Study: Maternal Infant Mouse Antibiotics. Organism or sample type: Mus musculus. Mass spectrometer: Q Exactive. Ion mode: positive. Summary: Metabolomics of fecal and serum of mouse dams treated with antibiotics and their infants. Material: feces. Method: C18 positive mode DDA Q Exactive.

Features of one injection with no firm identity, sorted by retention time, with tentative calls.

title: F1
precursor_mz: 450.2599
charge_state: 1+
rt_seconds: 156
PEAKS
> 70.0655 = 11.92% (C4H8N+)
> 72.0811 = 5.48% (C4H10N+)
> 84.0810 = 7.79% (C5H10N+)
> 86.0966 = 16.32% (C5H12N+)
> 91.8906 = 5.40%
> 95.0856 = 4.40% (C7H11+)
> 120.0807 = 6.90% (C8H10N+)
> 126.0916 = 39.33% (C7H12NO+)
> 128.1072 = 6.86% (C7H14NO+)
> 144.1022 = 8.66% (C7H14NO2+)
> 206.1178 = 10.55% (C12H16NO2+)
> 239.1756 = 100.00% (C13H23N2O2+)
> 240.1791 = 11.91%
> 267.1707 = 22.60% (C14H23N2O3+)
$$$$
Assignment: Ion formula probably C23H36N3O6+. Confidence 0.70.

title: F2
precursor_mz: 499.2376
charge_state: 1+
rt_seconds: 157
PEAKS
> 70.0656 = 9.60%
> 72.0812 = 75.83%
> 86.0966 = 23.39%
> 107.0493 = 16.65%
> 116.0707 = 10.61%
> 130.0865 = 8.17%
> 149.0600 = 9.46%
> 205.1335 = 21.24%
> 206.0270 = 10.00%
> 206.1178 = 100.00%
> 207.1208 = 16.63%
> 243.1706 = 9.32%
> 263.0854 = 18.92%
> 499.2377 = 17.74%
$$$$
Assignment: Small ions: 130.0865 C6H12NO2+, 116.0707 C5H10NO2+, 107.0493 C7H7O+, 86.0966 C5H12N+, 72.0812 C4H10N+, 70.0656 C4H8N+. Ranked ion formulas (unconfirmed): C26H35N4O4S+ 0.30. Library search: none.

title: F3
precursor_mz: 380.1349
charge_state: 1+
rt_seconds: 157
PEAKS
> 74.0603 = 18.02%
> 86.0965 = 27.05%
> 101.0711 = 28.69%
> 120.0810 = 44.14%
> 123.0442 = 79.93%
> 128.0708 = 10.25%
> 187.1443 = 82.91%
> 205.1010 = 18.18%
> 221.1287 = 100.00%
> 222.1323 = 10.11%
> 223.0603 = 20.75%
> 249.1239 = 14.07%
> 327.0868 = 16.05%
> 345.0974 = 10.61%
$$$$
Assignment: Precursor loses H2O + NH3 to 345.0974. Small ions: 128.0708 C6H10NO2+, 123.0442 C7H7O2+, 120.0810 C8H10N+, 101.0711 C4H9N2O+, 86.0965 C5H12N+, 74.0603 C3H8NO+. No formula scored well. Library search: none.
